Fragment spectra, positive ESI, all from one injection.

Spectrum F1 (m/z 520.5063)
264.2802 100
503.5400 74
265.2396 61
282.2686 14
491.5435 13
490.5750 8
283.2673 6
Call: Likely the lipid Cer 34:1;O2 (C34H67NO3, [M+H-H2O]+). A better scan would help confirm this. Confidence 0.71. Elutes at 3355 s.

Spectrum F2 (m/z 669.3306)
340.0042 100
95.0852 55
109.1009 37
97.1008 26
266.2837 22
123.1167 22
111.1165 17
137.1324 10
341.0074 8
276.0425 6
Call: Low-mass fragments fit 137.1324 C10H17+, 123.1167 C9H15+, 111.1165 C8H15+, 109.1009 C8H13+, 97.1008 C7H13+, 95.0852 C7H11+. Elutes at 3388 s.

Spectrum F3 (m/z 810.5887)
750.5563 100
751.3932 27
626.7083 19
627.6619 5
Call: Ion formula probably C44H84NNaO8P+. What was isolated is the M+2 isotope of that ion. Confidence 0.61. Elutes at 3353 s.

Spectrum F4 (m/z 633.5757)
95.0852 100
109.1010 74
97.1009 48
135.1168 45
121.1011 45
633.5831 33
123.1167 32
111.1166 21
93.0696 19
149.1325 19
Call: Ion formula probably C41H77O4+. Confidence 0.81. Elutes at 3370 s.
Peaks: 93.0696 C7H9+ | 95.0852 C7H11+ | 97.1009 C7H13+ | 109.1010 C8H13+ | 111.1166 C8H15+ | 121.1011 C9H13+ | 123.1167 C9H15+ | 135.1168 C10H15+ | 149.1325 C11H17+ | 633.5831 C41H77O4+ precursor

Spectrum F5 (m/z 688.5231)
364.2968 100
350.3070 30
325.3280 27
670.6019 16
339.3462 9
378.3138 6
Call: Likely formula C38H74NO7P ([M+H]+, ion C38H75NO7P+). Likely class: Glycerophospholipids. A better scan would help confirm this. Confidence 0.93. Elutes at 3379 s.
Peaks: 364.2968 C19H43NO3P+

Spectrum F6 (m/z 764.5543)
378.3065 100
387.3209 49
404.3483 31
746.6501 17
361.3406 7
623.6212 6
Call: The ion is C44H79NO7P+. A better scan would help confirm this. Elutes at 3423 s.

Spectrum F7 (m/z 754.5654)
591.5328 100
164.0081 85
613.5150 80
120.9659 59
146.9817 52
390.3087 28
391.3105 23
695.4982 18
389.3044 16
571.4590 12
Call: Tentative formulas, best first: C41H82NNaO7P+, score 0.22. Elutes at 3436 s.

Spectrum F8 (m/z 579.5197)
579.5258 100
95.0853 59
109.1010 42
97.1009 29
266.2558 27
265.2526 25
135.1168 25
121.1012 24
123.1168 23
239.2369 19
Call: Low-mass fragments fit 135.1168 C10H15+, 123.1168 C9H15+, 121.1012 C9H13+, 109.1010 C8H13+, 97.1009 C7H13+, 95.0853 C7H11+. Elutes at 3371 s.

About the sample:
Organism: Homo sapiens
Instrument: LTQ Orbitrap Velos
Preparation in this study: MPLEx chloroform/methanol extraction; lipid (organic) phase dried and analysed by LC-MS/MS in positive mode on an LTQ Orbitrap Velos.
Treatment: MERS-CoV delta16 mutant infection
Method: lipidomics, positive mode
Time: 12 hours
Material: Calu-3 2B4 cells
Title: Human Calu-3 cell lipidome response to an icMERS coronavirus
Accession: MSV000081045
